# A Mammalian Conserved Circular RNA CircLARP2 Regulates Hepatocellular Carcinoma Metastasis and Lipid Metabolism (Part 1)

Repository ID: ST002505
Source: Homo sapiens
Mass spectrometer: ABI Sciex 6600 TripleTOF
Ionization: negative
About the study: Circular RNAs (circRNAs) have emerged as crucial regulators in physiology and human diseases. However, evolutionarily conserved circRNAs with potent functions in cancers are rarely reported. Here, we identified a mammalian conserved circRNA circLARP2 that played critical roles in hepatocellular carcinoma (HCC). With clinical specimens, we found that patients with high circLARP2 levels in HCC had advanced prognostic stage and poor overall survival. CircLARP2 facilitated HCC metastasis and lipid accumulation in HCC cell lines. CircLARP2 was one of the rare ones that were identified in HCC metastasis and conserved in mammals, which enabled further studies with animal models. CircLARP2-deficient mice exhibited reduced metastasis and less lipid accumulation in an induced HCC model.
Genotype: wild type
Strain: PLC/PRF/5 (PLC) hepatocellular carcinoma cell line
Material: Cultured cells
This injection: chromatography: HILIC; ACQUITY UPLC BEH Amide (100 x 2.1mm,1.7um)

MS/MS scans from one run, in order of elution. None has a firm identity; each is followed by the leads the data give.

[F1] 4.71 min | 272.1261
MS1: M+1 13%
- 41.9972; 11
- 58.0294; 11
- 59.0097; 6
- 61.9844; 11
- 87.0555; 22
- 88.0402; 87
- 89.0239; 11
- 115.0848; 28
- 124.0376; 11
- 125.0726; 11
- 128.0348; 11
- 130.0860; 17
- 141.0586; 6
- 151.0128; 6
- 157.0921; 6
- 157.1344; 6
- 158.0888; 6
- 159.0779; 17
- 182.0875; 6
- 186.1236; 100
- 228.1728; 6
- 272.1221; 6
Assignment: Tentatively CC(=O)NC(C)C(=O)NC(C)C(=O)NC(C)C(=O)O or a related isomer (C11H19N3O5, [M-H]-).
Peak assignments: 41.9972 = CNO-; 58.0294 = C2H4NO-; 87.0555 = C3H7N2O-; 88.0402 = C3H6NO2-; 89.0239 = C3H5O3-; 125.0726 = C6H9N2O-; 128.0348 = C5H6NO3-; 130.0860 = C6H12NO2-; 157.1344 = C8H17N2O-; 159.0779 = C6H11N2O3-; 186.1236 = C8H16N3O2- (loss of C3H2O3); 272.1221 = C11H18N3O5- precursor
Chance of each structure for C11H19N3O5 [M-H]-: CC(=O)NC(C)C(=O)NC(C)C(=O)NC(C)C(=O)O, p=0.63; not listed, p=0.37

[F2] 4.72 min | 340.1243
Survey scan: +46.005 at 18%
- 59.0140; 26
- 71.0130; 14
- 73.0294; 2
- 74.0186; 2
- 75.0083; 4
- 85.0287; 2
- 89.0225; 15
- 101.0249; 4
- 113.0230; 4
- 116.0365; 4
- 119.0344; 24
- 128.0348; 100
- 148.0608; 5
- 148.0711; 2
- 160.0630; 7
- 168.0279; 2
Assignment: C12H22NO10-; most likely C12H23NO10 as [M-H]-. No structure assigned.
Peak assignments: 59.0140 = C2H3O2-; 71.0130 = C3H3O2-; 119.0344 = C4H7O4-; 128.0348 = C5H6NO3-; 148.0608 = C5H10NO4-
Chance of each structure for C12H23NO10 [M-H]-: Trehalosamine, NC1C(OC2OC(CO)C(O)C(O)C2O)OC(CO)C(O)C1O, p=0.06; NC(C=O)C(OC1OC(CO)C(O)C(O)C1O)C(O)C(O)CO, p=0.05; not listed, p=0.89

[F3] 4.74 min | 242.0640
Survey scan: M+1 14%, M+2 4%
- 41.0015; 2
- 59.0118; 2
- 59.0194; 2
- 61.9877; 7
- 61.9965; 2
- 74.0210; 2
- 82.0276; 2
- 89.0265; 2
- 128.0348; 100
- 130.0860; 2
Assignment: Ion formula probably C8H13NNaO6-. This ion alone may not settle the call.
Peak assignments: 128.0348 = C5H6NO3-

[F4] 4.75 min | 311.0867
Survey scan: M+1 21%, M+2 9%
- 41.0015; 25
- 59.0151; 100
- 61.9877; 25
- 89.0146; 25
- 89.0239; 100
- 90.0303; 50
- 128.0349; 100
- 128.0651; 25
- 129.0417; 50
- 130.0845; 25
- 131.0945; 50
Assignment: Small ions: 128.0349 C5H6NO3-, 89.0239 C3H5O3-.

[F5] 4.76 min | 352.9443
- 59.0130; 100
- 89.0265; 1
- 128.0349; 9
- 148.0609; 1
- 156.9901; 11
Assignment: Likely salt cluster ion: C6H12O10PK2-.

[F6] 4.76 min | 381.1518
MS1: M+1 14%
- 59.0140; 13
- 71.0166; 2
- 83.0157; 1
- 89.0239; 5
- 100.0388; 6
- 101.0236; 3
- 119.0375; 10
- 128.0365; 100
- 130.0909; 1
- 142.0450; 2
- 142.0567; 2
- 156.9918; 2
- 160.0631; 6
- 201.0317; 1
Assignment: Small ions: 89.0239 C3H5O3-, 59.0140 C2H3O2-.

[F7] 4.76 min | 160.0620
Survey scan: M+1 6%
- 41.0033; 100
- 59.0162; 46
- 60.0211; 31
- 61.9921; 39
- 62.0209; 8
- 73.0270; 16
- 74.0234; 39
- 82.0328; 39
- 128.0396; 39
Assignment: Tentatively Glutamic acid gamma methyl ester, COC(=O)CCC(N)C(=O)O or a related isomer (C6H11NO4, [M-H]-). Some main peaks are unassigned, so the spectrum may be mixed.

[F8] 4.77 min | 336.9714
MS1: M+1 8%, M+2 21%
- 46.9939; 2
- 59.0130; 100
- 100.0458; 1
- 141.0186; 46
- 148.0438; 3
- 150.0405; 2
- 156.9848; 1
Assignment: Likely salt cluster ion: C8H12O8NaK2-.

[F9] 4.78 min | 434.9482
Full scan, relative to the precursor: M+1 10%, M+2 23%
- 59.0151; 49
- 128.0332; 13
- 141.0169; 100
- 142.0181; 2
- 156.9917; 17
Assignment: Likely salt cluster ion: C8H15O12PNaK2-.

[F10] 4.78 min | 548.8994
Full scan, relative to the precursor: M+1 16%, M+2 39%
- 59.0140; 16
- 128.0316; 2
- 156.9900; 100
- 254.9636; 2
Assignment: Likely salt cluster ion: C6H8O14F6P2Na3-.

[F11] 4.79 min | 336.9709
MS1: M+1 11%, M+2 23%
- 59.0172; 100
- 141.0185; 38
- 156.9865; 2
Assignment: Likely salt cluster ion: C8H12O8NaK2-.

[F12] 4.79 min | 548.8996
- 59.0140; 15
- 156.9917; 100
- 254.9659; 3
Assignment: Likely salt cluster ion: C6H8O14F6P2Na3-.

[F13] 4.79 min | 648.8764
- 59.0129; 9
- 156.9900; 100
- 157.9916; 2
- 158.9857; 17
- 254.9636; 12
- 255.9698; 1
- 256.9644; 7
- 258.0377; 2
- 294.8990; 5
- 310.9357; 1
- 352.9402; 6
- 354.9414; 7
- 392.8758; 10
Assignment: Likely salt cluster ion: C11H13O18Na6K2-.

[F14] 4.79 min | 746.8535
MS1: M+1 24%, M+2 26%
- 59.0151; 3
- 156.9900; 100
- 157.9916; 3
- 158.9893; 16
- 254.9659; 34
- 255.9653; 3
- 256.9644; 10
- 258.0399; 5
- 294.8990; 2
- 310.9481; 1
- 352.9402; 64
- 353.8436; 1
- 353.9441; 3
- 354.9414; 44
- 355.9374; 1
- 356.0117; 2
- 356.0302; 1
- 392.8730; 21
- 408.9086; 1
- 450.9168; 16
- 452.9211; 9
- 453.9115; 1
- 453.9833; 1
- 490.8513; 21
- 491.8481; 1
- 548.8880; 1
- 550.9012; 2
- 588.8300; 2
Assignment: Likely salt cluster ion: C11H16O22PNa6K2-.

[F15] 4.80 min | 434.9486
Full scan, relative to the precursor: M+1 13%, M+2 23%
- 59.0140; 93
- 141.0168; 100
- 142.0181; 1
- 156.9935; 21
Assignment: Likely salt cluster ion: C8H15O12PNaK2-.
